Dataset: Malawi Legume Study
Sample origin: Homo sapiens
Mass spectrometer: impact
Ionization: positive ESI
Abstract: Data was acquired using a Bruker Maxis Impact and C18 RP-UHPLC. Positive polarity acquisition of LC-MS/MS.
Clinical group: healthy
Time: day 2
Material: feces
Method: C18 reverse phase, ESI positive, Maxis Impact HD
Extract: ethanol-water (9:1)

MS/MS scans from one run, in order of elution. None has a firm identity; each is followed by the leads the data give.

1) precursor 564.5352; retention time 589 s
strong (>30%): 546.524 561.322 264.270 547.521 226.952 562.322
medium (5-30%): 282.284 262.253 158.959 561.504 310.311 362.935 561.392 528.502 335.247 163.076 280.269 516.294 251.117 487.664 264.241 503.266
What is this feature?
Probably Cer 36:2;O2, C36H69NO3, as [M+H]+. Much of the strong signal is not assigned to this ion.

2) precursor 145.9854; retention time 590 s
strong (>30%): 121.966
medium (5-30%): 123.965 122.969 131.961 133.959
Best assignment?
Likely inorganic or metal-containing ion. Estimated probability 0.80.

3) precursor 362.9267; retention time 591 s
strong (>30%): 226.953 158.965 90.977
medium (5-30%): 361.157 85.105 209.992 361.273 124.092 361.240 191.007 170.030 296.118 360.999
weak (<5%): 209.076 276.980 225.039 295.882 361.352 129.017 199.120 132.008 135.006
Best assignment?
Likely inorganic or metal-containing ion. Estimated probability 0.80.

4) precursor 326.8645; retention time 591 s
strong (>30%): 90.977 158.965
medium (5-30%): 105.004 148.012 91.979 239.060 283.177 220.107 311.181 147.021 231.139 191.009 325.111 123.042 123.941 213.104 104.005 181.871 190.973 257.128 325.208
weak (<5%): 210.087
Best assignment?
Likely inorganic or metal-containing ion. Estimated probability 0.80.

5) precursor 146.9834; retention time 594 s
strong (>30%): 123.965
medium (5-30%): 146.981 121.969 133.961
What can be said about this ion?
Likely inorganic or metal-containing ion. Estimated probability 0.80.

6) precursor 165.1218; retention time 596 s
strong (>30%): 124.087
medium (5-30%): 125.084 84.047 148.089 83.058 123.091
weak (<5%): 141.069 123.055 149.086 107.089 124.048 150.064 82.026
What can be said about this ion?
Ion C9H14N3+, likely [M+H]+ of C9H13N3; structure open. The selected precursor is its M+1 isotope peak. Estimated probability 0.82.

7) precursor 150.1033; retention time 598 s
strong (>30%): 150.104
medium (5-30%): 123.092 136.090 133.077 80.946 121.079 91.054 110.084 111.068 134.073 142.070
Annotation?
Tentative composition C8H12N3+. Estimated probability 0.65.
Structure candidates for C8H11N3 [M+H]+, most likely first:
- 0.04 2,3-dihydro-1H-isoindole-4,7-diamine, Nc1ccc(N)c2c1CNC2
- 0.03 2-methyl-5,6,7,8-tetrahydropyrido[4,3-d]pyrimidine, Cc1ncc2c(n1)CCNC2
- 0.03 4,5,6-trimethylpyridine-2,3-diimine, CC1=NC(=N)C(=N)C(C)=C1C
- 0.90 none of these
Annotated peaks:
- 91.054 C7H7+ (loss of CH5N3)
- 123.092 C7H11N2+ (loss of HCN)
- 133.077 C8H9N2+ (loss of NH3)
- 150.104 C8H12N3+ (precursor)

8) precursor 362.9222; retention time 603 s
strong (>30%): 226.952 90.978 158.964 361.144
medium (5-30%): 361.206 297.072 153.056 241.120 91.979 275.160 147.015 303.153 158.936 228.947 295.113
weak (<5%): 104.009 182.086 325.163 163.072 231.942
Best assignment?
Likely inorganic or metal-containing ion. Estimated probability 0.80.

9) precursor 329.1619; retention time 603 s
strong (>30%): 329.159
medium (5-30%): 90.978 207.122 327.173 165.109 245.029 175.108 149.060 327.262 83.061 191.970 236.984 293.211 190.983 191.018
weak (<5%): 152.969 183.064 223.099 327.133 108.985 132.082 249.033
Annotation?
By mass alone: 132.082 C9H10N+, 83.061 C4H7N2+.

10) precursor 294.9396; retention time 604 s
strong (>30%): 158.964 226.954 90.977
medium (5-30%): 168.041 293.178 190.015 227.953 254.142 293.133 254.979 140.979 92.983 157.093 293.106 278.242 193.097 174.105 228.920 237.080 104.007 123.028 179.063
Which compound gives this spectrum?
Reads as salt cluster ion (C4O4F6Na3+). Estimated probability 0.97.

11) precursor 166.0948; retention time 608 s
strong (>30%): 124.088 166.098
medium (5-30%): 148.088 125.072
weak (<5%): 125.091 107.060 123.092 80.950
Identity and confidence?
Ion C8H12N3O+, likely [M+H]+ of C8H11N3O; structure open. Estimated probability 0.89.
Structure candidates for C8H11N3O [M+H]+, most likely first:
- 0.08 CC(=O)Nc1ccc(C)c(N)n1 (in silico)
- 0.04 CC(=O)Nc1cc(C)cc(N)n1 (in silico)
- 0.03 CC(=O)Nc1nc(N)ccc1C (in silico)
- 0.85 none of these
Annotated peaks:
- 124.088 C6H10N3+ (loss of C2H2O)
- 125.072 C6H9N2O+ (loss of C2H3N)
- 148.088 C8H10N3+ (loss of H2O)
- 166.098 C8H12N3O+ (precursor)

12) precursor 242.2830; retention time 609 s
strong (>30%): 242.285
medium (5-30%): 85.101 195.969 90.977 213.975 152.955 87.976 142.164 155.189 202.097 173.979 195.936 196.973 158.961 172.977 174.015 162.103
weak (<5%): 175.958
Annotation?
Tentative composition C16H36N+. This scan alone may not settle the call.

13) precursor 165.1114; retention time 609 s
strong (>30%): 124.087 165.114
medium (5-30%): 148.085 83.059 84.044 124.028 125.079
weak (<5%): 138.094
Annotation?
Tentative formulas, best first: C6H14N4Na+ (score 0.24, explains 83%). Precursor loses NH3 to 148.085.

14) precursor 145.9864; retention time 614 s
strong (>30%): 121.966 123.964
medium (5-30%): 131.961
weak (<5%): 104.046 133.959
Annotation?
Likely inorganic or metal-containing ion. Estimated probability 0.80.

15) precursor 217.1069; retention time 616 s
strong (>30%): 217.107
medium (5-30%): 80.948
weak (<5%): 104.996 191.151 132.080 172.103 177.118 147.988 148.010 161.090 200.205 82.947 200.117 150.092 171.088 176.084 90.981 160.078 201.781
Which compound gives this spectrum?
Likely inorganic or metal-containing ion. This scan alone may not settle the call. Estimated probability 0.76.

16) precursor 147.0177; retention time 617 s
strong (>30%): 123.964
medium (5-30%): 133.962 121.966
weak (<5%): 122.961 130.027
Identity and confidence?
Likely inorganic or metal-containing ion. Estimated probability 0.80.

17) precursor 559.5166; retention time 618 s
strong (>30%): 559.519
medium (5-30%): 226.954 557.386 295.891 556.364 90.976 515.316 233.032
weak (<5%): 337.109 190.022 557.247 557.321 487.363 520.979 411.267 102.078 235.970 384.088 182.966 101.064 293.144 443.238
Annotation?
Tentative composition C34H68N2NaO2+. This ion alone may not settle the call.

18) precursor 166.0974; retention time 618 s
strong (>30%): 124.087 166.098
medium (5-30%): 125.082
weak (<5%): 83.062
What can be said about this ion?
Ion C8H12N3O+, likely [M+H]+ of C8H11N3O; structure open. Estimated probability 0.87.
Structure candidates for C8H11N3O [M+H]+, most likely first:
- 0.09 N-(2,5-dimethylpyrimidin-4-yl)acetamide, CC(=O)Nc1nc(C)ncc1C (in silico)
- 0.04 CC(=O)Nc1cnc(C)nc1C (in silico)
- 0.04 CC(=O)Nc1nc(C)cnc1C (in silico)
- 0.83 none of these
Annotated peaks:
- 83.062 C4H7N2+ (loss of C4H5NO)
- 124.087 C6H10N3+ (loss of C2H2O)
- 166.098 C8H12N3O+ (precursor)

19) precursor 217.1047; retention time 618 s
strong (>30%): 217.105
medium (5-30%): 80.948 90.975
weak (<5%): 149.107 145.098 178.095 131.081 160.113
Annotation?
Likely inorganic or metal-containing ion. This scan alone may not settle the call. Estimated probability 0.68.

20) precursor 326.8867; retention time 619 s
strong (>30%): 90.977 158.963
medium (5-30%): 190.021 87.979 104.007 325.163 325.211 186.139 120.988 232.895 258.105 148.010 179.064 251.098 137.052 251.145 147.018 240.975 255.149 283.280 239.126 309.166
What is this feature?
Likely inorganic or metal-containing ion. This scan alone may not settle the call. Estimated probability 0.63.

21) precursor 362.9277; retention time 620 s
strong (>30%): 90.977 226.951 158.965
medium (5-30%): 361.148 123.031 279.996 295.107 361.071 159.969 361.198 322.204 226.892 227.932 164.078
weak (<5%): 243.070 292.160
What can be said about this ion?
Likely inorganic or metal-containing ion. Estimated probability 0.80.

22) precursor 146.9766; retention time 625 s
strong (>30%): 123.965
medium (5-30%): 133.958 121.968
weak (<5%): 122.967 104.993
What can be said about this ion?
Likely inorganic or metal-containing ion. Estimated probability 0.80.
